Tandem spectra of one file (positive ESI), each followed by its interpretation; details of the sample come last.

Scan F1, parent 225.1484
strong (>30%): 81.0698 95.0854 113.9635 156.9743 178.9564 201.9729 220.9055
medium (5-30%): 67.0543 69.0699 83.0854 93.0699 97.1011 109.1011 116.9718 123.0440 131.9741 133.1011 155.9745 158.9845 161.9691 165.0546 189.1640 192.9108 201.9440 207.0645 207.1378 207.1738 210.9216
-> The ion is C13H21O3+. A better scan would help confirm this. Much of the strong signal is not assigned to this ion. Observed at 0.2 min.

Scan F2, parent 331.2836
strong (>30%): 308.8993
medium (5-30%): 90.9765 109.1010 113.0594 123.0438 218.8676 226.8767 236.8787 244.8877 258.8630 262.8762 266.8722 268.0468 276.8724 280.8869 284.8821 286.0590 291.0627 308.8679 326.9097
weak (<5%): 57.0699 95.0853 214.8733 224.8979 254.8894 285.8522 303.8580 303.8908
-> The ion is C19H39O4+. A better scan would help confirm this. Much of the strong signal is not assigned to this ion. Observed at 0.2 min.

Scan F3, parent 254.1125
strong (>30%): 254.1133 [precursor]
medium (5-30%): 123.0550 [C6H7N2O+ loss of C5H9NO3] 123.0789 [C6H9N3+•] 176.0816 [C9H10N3O+ loss of C2H6O3] 212.1277 236.1038
weak (<5%): 57.0701 [C4H9+ loss of C7H7N3O4] 69.0698 [C5H9+ loss of C6H7N3O4] 70.0651 [C4H8N+ loss of C7H8N2O4] 71.0491 [C4H7O+ loss of C7H9N3O3] 81.0698 [C6H9+ loss of C5H7N3O4] 83.0490 [C5H7O+ loss of C6H9N3O3] 83.0853 [C6H11+ loss of C5H5N3O4] 90.9764 95.0853 [C7H11+ loss of C4H5N3O4] 109.1009 [C8H13+ loss of C3H3N3O4] 113.0597 [C6H9O2+ loss of C5H7N3O2] 113.9634 124.0586 136.0614 165.0652 [C8H9N2O2+ loss of C3H7NO2] 194.0926 [C9H12N3O2+ loss of C2H4O2] 195.0770 [C9H11N2O3+ loss of C2H5NO] 198.1122 [C10H16NO3+ loss of CN2O] 206.0917 [C10H12N3O2+ loss of CH4O2] 213.0191 218.0924 [C11H12N3O2+ loss of 2 H2O] 239.9811
-> Tentative composition C11H16N3O4+. Another ion of the same compound would help confirm this. Observed at 0.3 min.

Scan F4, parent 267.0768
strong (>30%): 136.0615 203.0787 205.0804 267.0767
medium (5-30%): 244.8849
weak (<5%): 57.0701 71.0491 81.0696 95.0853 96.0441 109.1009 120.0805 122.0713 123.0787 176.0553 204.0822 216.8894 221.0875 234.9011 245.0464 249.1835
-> The ion is C10H16N2NaO3S+. Another ion of the same compound would help confirm this. Observed at 0.5 min.

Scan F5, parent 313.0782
strong (>30%): 122.0710 [C6H8N3+ loss of C6H9NO2S2] 313.0779 [precursor]
medium (5-30%): 123.0794 [C8H11O+ loss of C4H6N4OS2] 248.8997 266.9109
weak (<5%): 81.0446 84.9594 91.0540 110.0709 [C5H8N3+] 131.9741 140.0817 172.9957 174.0031 192.9102 205.1439 210.9206 220.9048 223.1000 238.9146 250.0492 251.0961 265.1102 278.0471 295.0676 [C12H15N4OS2+ loss of H2O]
-> Tentative composition C12H17N4O2S2+. Observed at 0.6 min.

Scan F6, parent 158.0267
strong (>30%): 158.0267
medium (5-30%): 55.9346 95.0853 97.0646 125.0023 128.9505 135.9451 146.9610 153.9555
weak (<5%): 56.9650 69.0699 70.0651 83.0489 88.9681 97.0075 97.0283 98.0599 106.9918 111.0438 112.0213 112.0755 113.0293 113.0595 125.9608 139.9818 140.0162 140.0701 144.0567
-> Tentative composition C6H8NO2S+. This spectrum alone may not be enough to confirm it. Observed at 0.6 min.

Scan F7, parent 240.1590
strong (>30%): 198.1121 [C10H16NO3+ loss of C3H6] 199.1152
medium (5-30%): 142.0497 [C6H8NO3+ loss of C7H14] 153.0907 [C9H13O2+ loss of C4H9NO] 181.0856 [C10H13O3+ loss of C3H9N] 208.1328 [C12H18NO2+ loss of CH4O] 240.1589 [precursor]
weak (<5%): 89.0594 111.0802 115.0389 125.0230 [C6H5O3+ loss of C7H17N] 125.0595 [C7H9O2+ loss of C6H13NO] 138.1276 139.0387 [C7H7O3+ loss of C6H15N] 139.0751 154.0941 157.0493 180.1013 199.0962
-> C13H22NO3+; most likely C13H21NO3 as [M+H]+. No structure assigned. Observed at 0.7 min.

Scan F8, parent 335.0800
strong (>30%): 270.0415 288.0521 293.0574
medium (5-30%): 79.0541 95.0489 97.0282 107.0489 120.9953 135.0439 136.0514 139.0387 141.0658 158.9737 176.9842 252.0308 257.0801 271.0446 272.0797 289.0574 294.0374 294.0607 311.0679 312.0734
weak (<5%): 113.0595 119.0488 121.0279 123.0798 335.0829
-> Likely metal adduct ion. Observed at 0.8 min.

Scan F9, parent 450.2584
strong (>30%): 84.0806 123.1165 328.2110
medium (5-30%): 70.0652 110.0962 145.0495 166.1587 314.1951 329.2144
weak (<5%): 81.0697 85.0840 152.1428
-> Formula candidates: C23H36N3O6+, score 0.65. Top candidate: [M+H]+ of C23H35N3O6. Under C23H36N3O6+: peaks explained: 328.2110 C17H30NO5+, 314.1951 C16H28NO5+, 166.1587 C11H20N+, 152.1428 C10H18N+, 145.0495 C6H9O4+, 123.1165 C9H15+, 110.0962 C7H12N+, 84.0806 C5H10N+, 81.0697 C6H9+, 70.0652 C4H8N+. Observed at 0.9 min.

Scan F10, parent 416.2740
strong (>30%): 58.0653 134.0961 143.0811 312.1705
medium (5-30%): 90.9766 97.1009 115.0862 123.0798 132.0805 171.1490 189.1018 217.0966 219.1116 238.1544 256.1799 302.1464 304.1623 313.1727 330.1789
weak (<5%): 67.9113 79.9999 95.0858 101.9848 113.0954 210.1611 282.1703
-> Formula candidates: C20H38N3O6+, score 0.11. Small ions: 171.1490 C9H19N2O+, 143.0811 C6H11N2O2+, 134.0961 C9H12N+, 132.0805 C9H10N+, 123.0798 C8H11O+, 115.0862 C5H11N2O+, 97.1009 C7H13+, 58.0653 C3H8N+. Observed at 0.9 min.

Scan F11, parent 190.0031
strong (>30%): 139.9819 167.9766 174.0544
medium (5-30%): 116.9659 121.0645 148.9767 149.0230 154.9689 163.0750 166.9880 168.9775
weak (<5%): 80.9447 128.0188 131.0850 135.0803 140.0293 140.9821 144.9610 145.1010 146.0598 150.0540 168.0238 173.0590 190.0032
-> Likely inorganic or metal-containing ion. Observed at 0.9 min.

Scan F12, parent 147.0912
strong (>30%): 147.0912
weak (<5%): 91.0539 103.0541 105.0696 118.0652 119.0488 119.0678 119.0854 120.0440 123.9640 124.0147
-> The ion is C9H11N2+. Observed at 0.9 min.

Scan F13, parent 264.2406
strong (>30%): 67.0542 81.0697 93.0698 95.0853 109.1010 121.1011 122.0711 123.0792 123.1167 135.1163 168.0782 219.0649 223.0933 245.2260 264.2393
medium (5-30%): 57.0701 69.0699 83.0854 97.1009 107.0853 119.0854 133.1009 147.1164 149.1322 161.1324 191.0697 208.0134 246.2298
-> Tentative composition C18H31O+. What was isolated is the M+1 isotope of that ion. Observed at 1.0 min.

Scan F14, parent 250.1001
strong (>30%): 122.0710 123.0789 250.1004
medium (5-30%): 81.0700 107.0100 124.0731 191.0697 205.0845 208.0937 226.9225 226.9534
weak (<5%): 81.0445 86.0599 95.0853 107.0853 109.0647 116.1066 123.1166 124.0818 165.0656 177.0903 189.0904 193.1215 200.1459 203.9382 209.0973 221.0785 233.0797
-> Small ions: 122.0710 C6H8N3+, 95.0853 C7H11+, 81.0700 C6H9+. Observed at 1.2 min.

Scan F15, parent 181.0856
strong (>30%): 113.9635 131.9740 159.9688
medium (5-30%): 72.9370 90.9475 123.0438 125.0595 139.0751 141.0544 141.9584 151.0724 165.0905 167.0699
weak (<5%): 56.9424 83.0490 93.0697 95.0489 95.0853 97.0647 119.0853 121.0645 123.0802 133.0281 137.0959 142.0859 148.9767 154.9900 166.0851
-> The ion is C10H13O3+. Much of the strong signal is not assigned to this ion. Observed at 1.3 min.

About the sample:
Acquired on: Q Exactive
Study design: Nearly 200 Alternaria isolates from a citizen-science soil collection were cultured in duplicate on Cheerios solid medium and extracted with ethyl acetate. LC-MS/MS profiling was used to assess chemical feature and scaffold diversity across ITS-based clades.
Extract: ethyl acetate
Method: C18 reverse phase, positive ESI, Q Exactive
Run type: medium control
Time: 3 weeks
Material: fungal culture extract
Study: Chemical and Genetic Fungal Diversity
MassIVE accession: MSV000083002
